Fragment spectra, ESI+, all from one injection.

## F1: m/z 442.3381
57.0340:7[C3H5O+] 59.0497:100[C3H7O+] 60.0529:2 81.0701:1 84.0810:4 86.0967:2 99.0806:2 115.0754:2 117.0911:35[C6H13O2+] 118.0944:2 129.1025:1 130.0864:2 142.0265:2 175.1331:14[C9H19O3+] 176.1366:1 233.1750:3 251.1854:2 425.3102:2
Call: [M+NH4]+ of C21H44O8, probably PPG (7), CC(O)COC(C)COC(C)COC(C)COC(C)COC(C)COC(C)CO. Confidence 0.85. Retention time: 218 s.
Candidates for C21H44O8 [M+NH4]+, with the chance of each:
  0.85 PPG (7), CC(O)COC(C)COC(C)COC(C)COC(C)COC(C)COC(C)CO
  0.03 CC(O)COCC(C)OCC(C)OCC(C)OCC(C)OCC(C)OCC(C)O
  0.12 other

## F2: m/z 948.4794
60.0449:5[C2H6NO+] 70.0655:49[C4H8N+] 86.0965:27[C5H12N+] 120.0806:20 141.1022:36[C7H13N2O+] 167.0820:5[C8H11N2O2+] 169.0972:100[C8H13N2O2+] 170.1001:5 173.1287:50[C8H17N2O2+] 188.0712:15[C11H10NO2+] 201.1234:25[C9H17N2O3+] 205.0972:20[C11H13N2O2+] 235.1074:7[C12H15N2O3+] 245.1282:7[C14H17N2O2+] 282.1807:24[C14H24N3O3+] 316.1486:29 318.1821:15[C17H24N3O3+] 486.2708:16
Call: Tentative composition C47H66N9O12+. Confidence 0.87. Retention time: 214 s.

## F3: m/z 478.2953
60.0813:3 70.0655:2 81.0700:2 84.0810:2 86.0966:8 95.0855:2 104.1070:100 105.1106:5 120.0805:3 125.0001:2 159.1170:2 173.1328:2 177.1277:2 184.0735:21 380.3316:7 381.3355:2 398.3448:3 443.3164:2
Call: By mass alone: 104.1070 C5H14NO+, 86.0966 C5H12N+. Commonly read as 104.1070 (choline), though other structures fit. Formula candidates: C30H40NO4+ (76% of fragment height). Retention time: 214 s.

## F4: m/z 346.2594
67.0547:35[C5H7+] 81.0701:51[C6H9+] 93.0701:38[C7H9+] 95.0856:48[C7H11+] 107.0856:40[C8H11+] 109.1014:41[C8H13+] 119.0857:29[C9H11+] 121.1013:45[C9H13+] 131.0854:23[C10H11+] 133.1013:43[C10H13+] 135.1169:25[C10H15+] 147.1172:30[C11H15+] 159.1169:26[C12H15+] 173.1174:40[C9H17O3+] 195.1381:48 235.1696:33[C15H23O2+] 275.2004:100[C18H27O2+] 293.2109:62[C18H29O3+]
Call: Tentatively the lipid FA 18:2;O3 (C18H32O5, [M+NH4]+). Confidence 0.68. Retention time: 219 s.

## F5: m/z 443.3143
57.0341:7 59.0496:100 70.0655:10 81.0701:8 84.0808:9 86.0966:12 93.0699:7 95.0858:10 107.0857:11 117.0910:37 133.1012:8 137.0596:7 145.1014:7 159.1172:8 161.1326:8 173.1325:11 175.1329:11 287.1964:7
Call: By mass alone: 173.1325 C13H17+, 161.1326 C12H17+, 159.1172 C12H15+, 145.1014 C11H13+, 133.1012 C10H13+, 107.0857 C8H11+, 95.0858 C7H11+, 93.0699 C7H9+, 86.0966 C5H12N+, 84.0808 C5H10N+, 81.0701 C6H9+, 70.0655 C4H8N+, 59.0496 C3H7O+, 57.0341 C3H5O+. Retention time: 216 s.

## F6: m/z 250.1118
69.0703:13[C5H9+] 134.0462:2 165.0235:2 182.0497:100[C6H8N5S+] 183.0533:7 194.0496:16[C7H8N5S+] 195.0521:1 204.1393:2 250.1122:56[precursor]
Call: [M+H]+ of C11H15N5S; best candidate, uncertain: N-(3-methylbut-2-enyl)-2-methylsulfanyl-7H-purin-6-amine, CSc1nc(NCC=C(C)C)c2[nH]cnc2n1. Confidence 0.62. Retention time: 217 s.
Candidates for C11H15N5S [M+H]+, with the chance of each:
  0.62 N-(3-methylbut-2-enyl)-2-methylsulfanyl-7H-purin-6-amine, CSc1nc(NCC=C(C)C)c2[nH]cnc2n1
  0.38 other

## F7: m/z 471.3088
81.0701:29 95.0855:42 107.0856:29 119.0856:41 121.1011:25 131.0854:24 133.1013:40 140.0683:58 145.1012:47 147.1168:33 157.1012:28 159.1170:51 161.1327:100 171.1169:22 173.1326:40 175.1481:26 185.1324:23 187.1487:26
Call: By mass alone: 173.1326 C13H17+, 171.1169 C13H15+, 161.1327 C12H17+, 159.1170 C12H15+, 157.1012 C12H13+, 147.1168 C11H15+, 145.1012 C11H13+, 133.1013 C10H13+, 131.0854 C10H11+, 121.1011 C9H13+, 119.0856 C9H11+, 107.0856 C8H11+, 95.0855 C7H11+, 81.0701 C6H9+. Retention time: 216 s.

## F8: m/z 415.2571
67.0545:3[C5H7+] 70.0655:9[C4H8N+] 72.0811:6[C4H10N+] 73.0287:3[C3H5O2+] 81.0701:7[C6H9+] 86.0602:3[C4H8NO+] 86.0966:16[C5H12N+] 89.0597:3 93.0700:3[C7H9+] 95.0854:6[C7H11+] 104.0706:6[C4H10NO2+] 107.0856:3[C8H11+] 109.1013:7[C8H13+] 121.1010:3[C9H13+] 133.0859:5 135.0806:3[C9H11O+] 219.1750:3[C15H23O+] 415.2574:100[precursor]
Call: Tentative composition C24H35N2O4+. A better scan would help confirm this. Confidence 0.70. Retention time: 216 s.

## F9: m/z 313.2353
67.0546:73[C5H7+] 69.0702:39[C5H9+] 81.0701:90[C6H9+] 83.0858:38[C6H11+] 85.0651:32[C5H9O+] 93.0700:64[C7H9+] 95.0857:94[C7H11+] 97.1011:37[C7H13+] 107.0858:66[C8H11+] 109.1013:61[C8H13+] 112.1122:100 121.1013:99[C9H13+] 133.1011:63[C10H13+] 135.1170:85[C10H15+] 149.1327:36[C11H17+] 259.2057:34[C18H27O+] 277.2159:91[C18H29O2+] 295.2264:41[C18H31O3+]
Call: Ion formula C18H33O4+; adduct and structure open. Confidence 1.00. Retention time: 218 s.

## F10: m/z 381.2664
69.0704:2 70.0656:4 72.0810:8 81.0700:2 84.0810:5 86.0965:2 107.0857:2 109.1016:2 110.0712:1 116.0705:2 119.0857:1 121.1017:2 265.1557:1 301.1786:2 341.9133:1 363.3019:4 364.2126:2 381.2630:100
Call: By mass alone: 121.1017 C9H13+, 119.0857 C9H11+, 116.0705 C5H10NO2+, 109.1016 C8H13+, 107.0857 C8H11+, 86.0965 C5H12N+, 84.0810 C5H10N+, 81.0700 C6H9+, 72.0810 C4H10N+, 70.0656 C4H8N+, 69.0704 C5H9+. Commonly read as 86.0965 (leucine or isoleucine immonium), 84.0810 (lysine or pipecolate immonium), 70.0656 (proline immonium), though other structures fit. Retention time: 217 s.

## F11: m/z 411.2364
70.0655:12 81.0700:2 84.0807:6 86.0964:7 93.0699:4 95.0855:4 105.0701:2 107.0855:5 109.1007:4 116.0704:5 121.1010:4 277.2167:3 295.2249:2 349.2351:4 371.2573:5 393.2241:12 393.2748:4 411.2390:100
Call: By mass alone: 121.1010 C9H13+, 116.0704 C5H10NO2+, 109.1007 C8H13+, 107.0855 C8H11+, 105.0701 C8H9+, 95.0855 C7H11+, 93.0699 C7H9+, 86.0964 C5H12N+, 84.0807 C5H10N+, 81.0700 C6H9+, 70.0655 C4H8N+. Commonly read as 86.0964 (leucine or isoleucine immonium), 84.0807 (lysine or pipecolate immonium), 70.0655 (proline immonium), though other structures fit. Retention time: 217 s.

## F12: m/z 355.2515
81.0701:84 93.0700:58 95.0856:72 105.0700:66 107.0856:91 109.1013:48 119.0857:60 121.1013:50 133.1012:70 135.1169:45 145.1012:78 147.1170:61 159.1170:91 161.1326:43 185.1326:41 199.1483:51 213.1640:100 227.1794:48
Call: By mass alone: 161.1326 C12H17+, 147.1170 C11H15+, 145.1012 C11H13+, 135.1169 C10H15+, 133.1012 C10H13+, 121.1013 C9H13+, 119.0857 C9H11+, 109.1013 C8H13+, 107.0856 C8H11+, 105.0700 C8H9+, 95.0856 C7H11+, 93.0700 C7H9+, 81.0701 C6H9+. Formula candidates: C19H36N2O2P+ (100% of fragment height). Retention time: 220 s.

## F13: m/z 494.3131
67.0546:37[C5H7+] 81.0701:50[C6H9+] 95.0855:40[C7H11+] 107.0856:38[C8H11+] 109.1012:39[C8H13+] 134.0600:30[C8H8NO+] 136.0760:30[C8H10NO+] 151.1116:35[C10H15O+] 165.0549:40[C9H9O3+] 182.0812:68[C9H12NO3+] 245.1536:81[C16H21O2+] 258.1851:52[C17H24NO+] 277.2157:54[C18H29O2+] 287.1638:100[C18H23O3+] 304.1903:77[C18H26NO3+] 312.1954:100[C17H28O5+•] 330.2078:54[C20H28NO3+] 376.2118:57[C21H30NO5+]
Call: Likely formula C27H43NO7 ([M+H]+, ion C27H44NO7+). A better scan would help confirm this. Confidence 0.76. Retention time: 216 s.

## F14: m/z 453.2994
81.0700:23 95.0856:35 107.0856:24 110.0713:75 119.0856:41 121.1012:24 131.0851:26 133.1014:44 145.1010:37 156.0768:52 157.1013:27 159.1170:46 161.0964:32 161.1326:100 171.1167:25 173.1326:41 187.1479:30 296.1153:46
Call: By mass alone: 173.1326 C13H17+, 171.1167 C13H15+, 161.1326 C12H17+, 159.1170 C12H15+, 157.1013 C12H13+, 145.1010 C11H13+, 133.1014 C10H13+, 131.0851 C10H11+, 121.1012 C9H13+, 119.0856 C9H11+, 107.0856 C8H11+, 95.0856 C7H11+, 81.0700 C6H9+. Retention time: 215 s.

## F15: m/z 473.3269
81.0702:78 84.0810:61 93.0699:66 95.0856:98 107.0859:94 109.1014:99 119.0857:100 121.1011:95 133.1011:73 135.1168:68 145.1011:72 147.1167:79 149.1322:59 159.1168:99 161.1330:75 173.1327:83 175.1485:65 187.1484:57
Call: By mass alone: 173.1327 C13H17+, 161.1330 C12H17+, 159.1168 C12H15+, 149.1322 C11H17+, 147.1167 C11H15+, 145.1011 C11H13+, 135.1168 C10H15+, 133.1011 C10H13+, 121.1011 C9H13+, 119.0857 C9H11+, 109.1014 C8H13+, 107.0859 C8H11+, 95.0856 C7H11+, 93.0699 C7H9+, 84.0810 C5H10N+, 81.0702 C6H9+. Commonly read as 84.0810 (lysine or pipecolate immonium), though other structures fit. Retention time: 220 s.

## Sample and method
Species: Mus musculus
Instrument: Q Exactive
Study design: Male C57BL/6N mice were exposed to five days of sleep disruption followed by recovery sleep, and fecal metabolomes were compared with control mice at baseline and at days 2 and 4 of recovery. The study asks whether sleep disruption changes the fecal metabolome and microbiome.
Material: feces
Strain: C57BL/6N
Method: C18 UHPLC, Q Exactive, positive mode
Dataset: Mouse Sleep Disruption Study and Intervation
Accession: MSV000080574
